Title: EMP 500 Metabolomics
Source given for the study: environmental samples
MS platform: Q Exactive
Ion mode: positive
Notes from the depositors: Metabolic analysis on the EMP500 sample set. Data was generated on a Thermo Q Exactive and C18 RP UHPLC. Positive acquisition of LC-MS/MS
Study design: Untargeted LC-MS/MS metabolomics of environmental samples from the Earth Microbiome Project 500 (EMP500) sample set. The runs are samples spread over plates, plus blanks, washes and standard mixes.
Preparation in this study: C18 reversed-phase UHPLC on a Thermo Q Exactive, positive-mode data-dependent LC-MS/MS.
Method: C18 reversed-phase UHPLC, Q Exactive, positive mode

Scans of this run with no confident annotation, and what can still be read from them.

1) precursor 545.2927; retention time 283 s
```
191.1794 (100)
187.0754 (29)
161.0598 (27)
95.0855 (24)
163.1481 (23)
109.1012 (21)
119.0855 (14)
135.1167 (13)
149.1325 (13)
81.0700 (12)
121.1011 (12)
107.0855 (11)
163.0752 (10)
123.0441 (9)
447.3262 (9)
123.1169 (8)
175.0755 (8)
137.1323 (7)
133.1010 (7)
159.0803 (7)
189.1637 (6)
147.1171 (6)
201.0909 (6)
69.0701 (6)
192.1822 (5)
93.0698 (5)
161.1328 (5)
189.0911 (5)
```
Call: Formula candidates: C31H45O6S+ 0.65; C27H45O11+ 0.10; C25H46NaO11+ 0.08. Assuming C31H45O6S+: fragment formulas: 447.3262 C31H43O2+, 201.0909 C13H13O2+, 191.1794 C14H23+, 189.1637 C14H21+, 189.0911 C12H13O2+, 187.0754 C12H11O2+, 175.0755 C11H11O2+, 163.1481 C12H19+, 163.0752 C10H11O2+, 161.1328 C12H17+, 161.0598 C10H9O2+, 159.0803 C11H11O+, 149.1325 C11H17+, 147.1171 C11H15+, 137.1323 C10H17+, 135.1167 C10H15+, 133.1010 C10H13+, 123.1169 C9H15+, 123.0441 C7H7O2+, 121.1011 C9H13+, 119.0855 C9H11+, 109.1012 C8H13+, 107.0855 C8H11+, 95.0855 C7H11+, 93.0698 C7H9+, 81.0700 C6H9+, 69.0701 C5H9+. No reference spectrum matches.

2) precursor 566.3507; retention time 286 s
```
123.0440 (100) (C7H7O2+)
163.1482 (94) (C12H19+)
451.3571 (58)
191.1794 (51) (C14H23+)
149.1326 (47) (C11H17+)
109.1012 (42) (C8H13+)
95.0855 (38) (C7H11+)
163.0754 (33) (C10H11O2+)
123.1168 (24) (C9H15+)
149.0598 (21) (C9H9O2+)
135.1168 (18) (C10H15+)
205.1950 (18) (C15H25+)
81.0700 (18) (C6H9+)
137.0597 (16) (C8H9O2+)
177.0910 (15) (C11H13O2+)
121.1011 (15) (C9H13+)
177.1638 (14) (C13H21+)
107.0855 (13) (C8H11+)
137.1325 (11) (C10H17+)
452.3603 (10)
259.1691 (8) (C17H23O2+)
69.0702 (7) (C5H9+)
97.1012 (7) (C7H13+)
83.0855 (7) (C6H11+)
164.1514 (7)
231.1380 (7) (C15H19O2+)
217.1953 (6) (C16H25+)
93.0698 (6) (C7H9+)
```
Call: Ion C31H52NO6S+, likely [M+NH4]+ of C31H48O6S; structure open. This ion alone may not settle the call. (p = 0.88)

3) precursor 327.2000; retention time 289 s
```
89.0597 (100) (C4H9O2+ from *CCOCCO)
133.0859 (48) (C6H13O3+ from *CCOCCOCCO)
81.0701 (25) (C6H9+)
123.0441 (24) (C7H7O2+)
73.0286 (20) (C3H5O2+)
310.3105 (19)
87.0440 (11) (C4H7O2+)
149.1328 (11) (C11H17+)
283.1731 (11)
163.0757 (10) (C10H11O2+)
109.1011 (10) (C8H13+)
95.0855 (9) (C7H11+)
95.0159 (8)
90.0550 (8)
177.1124 (8) (C8H17O4+ from *CCOCCOCCOCCO)
121.1014 (7) (C9H13+)
93.0699 (6) (C7H9+)
107.0857 (6) (C8H11+)
163.1481 (3)
135.1165 (3)
```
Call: Likely heptaethylene glycol, OCCOCCOCCOCCOCCOCCOCCO (C14H30O8, [M+H]+). (p = 0.81).
Possible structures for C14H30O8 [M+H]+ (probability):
  heptaethylene glycol, OCCOCCOCCOCCOCCOCCOCCO (81%)
  none of these (19%)

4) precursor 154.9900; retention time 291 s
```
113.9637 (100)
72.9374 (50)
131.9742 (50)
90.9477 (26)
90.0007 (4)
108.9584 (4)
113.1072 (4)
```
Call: Reads as inorganic or metal-containing ion. (p = 0.80)

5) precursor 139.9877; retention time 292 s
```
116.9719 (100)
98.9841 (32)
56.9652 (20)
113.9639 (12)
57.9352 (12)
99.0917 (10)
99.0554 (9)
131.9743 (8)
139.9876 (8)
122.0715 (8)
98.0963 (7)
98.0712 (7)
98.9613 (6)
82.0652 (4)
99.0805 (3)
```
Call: Reads as inorganic or metal-containing ion. (p = 0.80)

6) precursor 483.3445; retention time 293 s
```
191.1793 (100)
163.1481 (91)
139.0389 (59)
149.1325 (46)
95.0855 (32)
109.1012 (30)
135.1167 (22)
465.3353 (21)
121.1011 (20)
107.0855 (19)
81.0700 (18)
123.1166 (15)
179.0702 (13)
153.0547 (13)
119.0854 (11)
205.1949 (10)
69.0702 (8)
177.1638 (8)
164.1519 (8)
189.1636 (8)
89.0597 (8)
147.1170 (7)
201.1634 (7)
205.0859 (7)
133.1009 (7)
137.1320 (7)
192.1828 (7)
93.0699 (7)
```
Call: Neutral losses: H2O to 465.3353. Formula candidates: C31H47O4+ 0.66. Assuming C31H47O4+: fragment formulas: 465.3353 C31H45O3+, 205.1949 C15H25+, 205.0859 C12H13O3+, 201.1634 C15H21+, 191.1793 C14H23+, 189.1636 C14H21+, 179.0702 C10H11O3+, 177.1638 C13H21+, 163.1481 C12H19+, 153.0547 C8H9O3+, 149.1325 C11H17+, 147.1170 C11H15+, 139.0389 C7H7O3+, 137.1320 C10H17+, 135.1167 C10H15+, 133.1009 C10H13+, 123.1166 C9H15+, 121.1011 C9H13+, 119.0854 C9H11+, 109.1012 C8H13+, 107.0855 C8H11+, 95.0855 C7H11+, 93.0699 C7H9+, 81.0700 C6H9+, 69.0702 C5H9+. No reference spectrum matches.

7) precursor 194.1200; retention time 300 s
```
194.1174 (100) (C11H16NO2+ (precursor))
135.0440 (54) (C8H7O2+)
89.0597 (20)
58.0656 (18) (C3H8N+)
133.0860 (5)
107.0490 (4) (C7H7O+)
87.0440 (3) (C4H7O2+)
136.0476 (2)
```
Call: Ion C11H16NO2+, likely [M+H]+ of C11H15NO2; structure open. (p = 0.83).
Possible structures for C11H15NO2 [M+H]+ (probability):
  Butyl 4-aminobenzoate, CCCCOC(=O)c1ccc(N)cc1 (20%)
  pentyl pyridine-4-carboxylate, CCCCCOC(=O)c1ccncc1 (4%)
  none of these (76%)

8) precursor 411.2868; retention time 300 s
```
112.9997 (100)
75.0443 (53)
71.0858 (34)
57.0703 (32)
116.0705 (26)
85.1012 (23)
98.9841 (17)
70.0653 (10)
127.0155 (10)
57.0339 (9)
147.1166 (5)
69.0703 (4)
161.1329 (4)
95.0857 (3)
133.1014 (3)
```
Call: Small ions: 147.1166 C11H15+, 116.0705 C5H10NO2+, 85.1012 C6H13+, 75.0443 C3H7O2+, 71.0858 C5H11+, 70.0653 C4H8N+, 57.0703 C4H9+, 57.0339 C3H5O+. No formula scored well. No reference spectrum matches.

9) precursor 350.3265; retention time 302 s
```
151.0965 (100) (C6H15O4+)
89.0597 (80)
71.0858 (41) (C5H11+)
57.0703 (36) (C4H9+)
85.1012 (25) (C6H13+)
133.0858 (16)
333.3002 (5) (C19H41O4+)
107.0701 (5) (C4H11O3+)
```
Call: Tentatively 2-[2-(2-tridecoxyethoxy)ethoxy]ethanol, CCCCCCCCCCCCCOCCOCCOCCO or a related isomer (C19H40O4, [M+NH4]+). Class: Organooxygen compounds. (p = 0.59).
Possible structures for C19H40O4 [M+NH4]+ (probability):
  2-[2-(2-tridecoxyethoxy)ethoxy]ethanol, CCCCCCCCCCCCCOCCOCCOCCO (59%)
  2-[2-[2-(11-methyldodecoxy)ethoxy]ethoxy]ethanol, CC(C)CCCCCCCCCCOCCOCCOCCO (7%)
  none of these (34%)

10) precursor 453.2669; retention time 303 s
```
163.1480 (100) (C12H19+)
191.1792 (73) (C14H23+)
95.0855 (54) (C7H11+)
149.1325 (51) (C11H17+)
109.1011 (50) (C8H13+)
81.0700 (35) (C6H9+)
121.1014 (32) (C9H13+)
135.1167 (31) (C10H15+)
164.1515 (29)
107.0854 (26) (C8H11+)
123.1169 (25) (C9H15+)
135.0804 (25) (C9H11O+)
69.0701 (21) (C5H9+)
123.0440 (20) (C7H7O2+)
137.1321 (18) (C10H17+)
355.2995 (18) (C25H39O+)
83.0858 (18) (C6H11+)
93.0697 (16) (C7H9+)
81.0336 (13) (C5H5O+)
121.0649 (12) (C8H9O+)
150.1360 (12)
57.0704 (12) (C4H9+)
95.0492 (11) (C6H7O+)
119.0857 (10) (C9H11+)
192.1832 (10)
177.1635 (9) (C13H21+)
133.1010 (8) (C10H13+)
149.0963 (8) (C10H13O+)
```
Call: Best ion formula, uncertain: C25H41O5S+. (p = 0.58).
Possible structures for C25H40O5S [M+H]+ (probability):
  halisulfate-7, CC1CCC2C(=CCCC2(C)C)C1(C)CCC(CCCc1ccoc1)COS(=O)(=O)O (10%)
  CC(=CCCC(CCCc1ccoc1)COS(=O)(=O)O)CCC1(C)C(C)=CCCC1C (5%)
  CC1=CCC2C(C)(C)CCCC2(C)C1CC(OS(=O)(=O)O)C(C)CCCc1ccoc1 (4%)
  C=C1CCCC2C1(C)CCC(C)C2(C)CCC(CCCc1ccoc1)COS(=O)(=O)O (3%)
  none of these (78%)

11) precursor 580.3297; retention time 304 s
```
163.1481 (100) (C12H19+)
139.0389 (79) (C7H7O3+)
191.1794 (77) (C14H23+)
149.1325 (50) (C11H17+)
465.3363 (47)
109.1012 (43) (C8H13+)
95.0856 (38) (C7H11+)
135.1169 (28) (C10H15+)
123.1167 (25) (C9H15+)
205.1952 (24) (C15H25+)
121.1011 (22) (C9H13+)
81.0700 (21) (C6H9+)
107.0855 (19) (C8H11+)
179.0704 (17) (C10H11O3+)
177.1639 (16) (C13H21+)
153.0547 (13) (C8H9O3+)
147.1165 (13) (C11H15+)
119.0853 (12) (C9H11+)
93.0699 (11) (C7H9+)
201.1647 (11) (C15H21+)
217.1961 (11) (C16H25+)
133.1010 (10) (C10H13+)
189.1642 (10) (C14H21+)
483.3459 (10) (C31H47O4+)
203.1793 (10) (C15H23+)
205.0857 (10) (C12H13O3+)
161.1324 (9) (C12H17+)
137.1324 (9) (C10H17+)
```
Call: Ion C31H50NO7S+, likely [M+NH4]+ of C31H46O7S; structure open. This ion alone may not settle the call. (p = 0.83)

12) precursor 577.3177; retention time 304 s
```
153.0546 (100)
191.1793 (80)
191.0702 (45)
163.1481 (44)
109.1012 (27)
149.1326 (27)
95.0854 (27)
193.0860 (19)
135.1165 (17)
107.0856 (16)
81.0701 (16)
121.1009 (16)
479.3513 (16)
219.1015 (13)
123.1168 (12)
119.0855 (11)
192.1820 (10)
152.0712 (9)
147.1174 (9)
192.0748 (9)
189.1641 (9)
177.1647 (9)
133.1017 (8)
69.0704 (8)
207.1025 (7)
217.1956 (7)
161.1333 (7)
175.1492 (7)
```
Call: Small ions: 163.1481 C12H19+, 153.0546 C8H9O3+, 152.0712 C8H10NO2+, 149.1326 C11H17+, 147.1174 C11H15+, 135.1165 C10H15+, 133.1017 C10H13+, 123.1168 C9H15+, 121.1009 C9H13+, 119.0855 C9H11+, 109.1012 C8H13+, 107.0856 C8H11+, 95.0854 C7H11+, 81.0701 C6H9+, 69.0704 C5H9+. No formula scored well. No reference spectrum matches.

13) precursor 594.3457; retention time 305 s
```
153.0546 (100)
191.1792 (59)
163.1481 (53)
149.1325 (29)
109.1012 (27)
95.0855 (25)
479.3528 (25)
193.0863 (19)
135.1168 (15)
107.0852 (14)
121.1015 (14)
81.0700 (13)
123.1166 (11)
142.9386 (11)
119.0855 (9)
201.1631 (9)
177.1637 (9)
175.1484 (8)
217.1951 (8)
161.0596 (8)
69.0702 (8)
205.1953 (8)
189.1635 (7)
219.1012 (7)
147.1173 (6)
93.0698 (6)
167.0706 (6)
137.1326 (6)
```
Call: Small ions: 163.1481 C12H19+, 153.0546 C8H9O3+, 149.1325 C11H17+, 147.1173 C11H15+, 137.1326 C10H17+, 135.1168 C10H15+, 123.1166 C9H15+, 121.1015 C9H13+, 119.0855 C9H11+, 109.1012 C8H13+, 107.0852 C8H11+, 95.0855 C7H11+, 93.0698 C7H9+, 81.0700 C6H9+, 69.0702 C5H9+. No formula scored well. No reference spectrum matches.

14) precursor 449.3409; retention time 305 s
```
163.1482 (100) (C12H19+)
449.3411 (49) (C31H45O2+ (precursor))
123.0440 (37) (C7H7O2+)
149.1325 (34) (C11H17+)
109.1012 (27) (C8H13+)
191.1795 (26) (C14H23+)
95.0855 (25) (C7H11+)
121.1011 (19) (C9H13+)
107.0855 (19) (C8H11+)
81.0700 (16) (C6H9+)
177.1638 (16) (C13H21+)
163.0755 (15) (C10H11O2+)
135.1168 (14) (C10H15+)
123.1167 (12) (C9H15+)
189.0907 (12) (C12H13O2+)
161.0597 (12) (C10H9O2+)
93.0699 (9) (C7H9+)
119.0857 (9) (C9H11+)
149.0596 (9) (C9H9O2+)
217.1950 (9) (C16H25+)
69.0702 (8) (C5H9+)
83.0856 (8) (C6H11+)
164.1512 (8)
203.1789 (8) (C15H23+)
97.1011 (7) (C7H13+)
161.1327 (6) (C12H17+)
231.1388 (6) (C15H19O2+)
147.1167 (6) (C11H15+)
```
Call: Best ion formula, uncertain: C31H45O2+. Class: Prenol lipids. (p = 0.89)

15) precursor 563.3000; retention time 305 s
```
191.1794 (100) (C14H23+)
139.0390 (97) (C7H7O3+)
163.1481 (93) (C12H19+)
149.1326 (57) (C11H17+)
465.3368 (53) (C31H45O3+)
95.0855 (45) (C7H11+)
109.1012 (43) (C8H13+)
135.1167 (31) (C10H15+)
121.1013 (27) (C9H13+)
123.1167 (26) (C9H15+)
107.0854 (24) (C8H11+)
81.0700 (23) (C6H9+)
179.0702 (19) (C10H11O3+)
184.0732 (19) (C9H12O4+•)
201.1636 (19) (C15H21+)
177.1640 (18) (C13H21+)
205.1952 (17) (C15H25+)
104.1071 (15)
133.1007 (14) (C10H13+)
153.0547 (13) (C8H9O3+)
119.0856 (13) (C9H11+)
203.1797 (12) (C15H23+)
137.1325 (11) (C10H17+)
147.1168 (11) (C11H15+)
175.1479 (11) (C13H19+)
93.0698 (11) (C7H9+)
483.3467 (10) (C31H47O4+)
205.0861 (10) (C12H13O3+)
```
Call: Best ion formula, uncertain: C31H47O7S+. This ion alone may not settle the call. (p = 0.77)

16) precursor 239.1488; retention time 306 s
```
89.0597 (100) (C4H9O2+)
133.0859 (35) (C6H13O3+)
73.0287 (20) (C3H5O2+)
195.1228 (10) (C8H19O5+)
239.1492 (6) (C10H23O6+ (precursor))
177.1120 (5) (C8H17O4+)
87.0440 (4) (C4H7O2+)
```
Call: [M+H]+ of C10H22O6; probably pentaethylene glycol, OCCOCCOCCOCCOCCO or a near isomer. Class: Organooxygen compounds. (p = 0.82).
Possible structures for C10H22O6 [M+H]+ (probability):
  pentaethylene glycol, OCCOCCOCCOCCOCCO (44%)
  none of these (56%)

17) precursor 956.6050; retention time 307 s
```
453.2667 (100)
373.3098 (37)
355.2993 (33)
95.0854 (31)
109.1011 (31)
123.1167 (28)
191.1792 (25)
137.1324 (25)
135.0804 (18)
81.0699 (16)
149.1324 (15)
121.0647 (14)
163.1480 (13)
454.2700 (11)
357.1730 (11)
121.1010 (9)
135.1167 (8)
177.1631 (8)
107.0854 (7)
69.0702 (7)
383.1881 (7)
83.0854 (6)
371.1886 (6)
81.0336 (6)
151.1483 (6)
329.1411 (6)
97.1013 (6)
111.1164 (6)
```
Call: Small ions: 163.1480 C12H19+, 151.1483 C11H19+, 149.1324 C11H17+, 137.1324 C10H17+, 135.1167 C10H15+, 135.0804 C9H11O+, 123.1167 C9H15+, 121.1010 C9H13+, 111.1164 C8H15+, 109.1011 C8H13+, 107.0854 C8H11+, 97.1013 C7H13+, 95.0854 C7H11+, 83.0854 C6H11+, 81.0699 C6H9+, 81.0336 C5H5O+, 69.0702 C5H9+. No formula scored well. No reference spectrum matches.

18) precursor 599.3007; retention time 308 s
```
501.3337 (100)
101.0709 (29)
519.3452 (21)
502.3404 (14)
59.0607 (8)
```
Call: Neutral losses: SO3 to 519.3452. Small ions: 101.0709 C4H9N2O+, 59.0607 C2H7N2+. No formula scored well. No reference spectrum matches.

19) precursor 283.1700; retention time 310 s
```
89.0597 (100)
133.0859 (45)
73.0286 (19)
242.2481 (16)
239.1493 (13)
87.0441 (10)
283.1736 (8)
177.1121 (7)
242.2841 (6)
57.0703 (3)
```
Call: Small ions: 133.0859 C6H13O3+, 89.0597 C4H9O2+, 87.0441 C4H7O2+, 73.0286 C3H5O2+. Possible markers: 133.0859 (polyethylene glycol unit), 89.0597 (polyethylene glycol unit). No formula scored well. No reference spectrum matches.
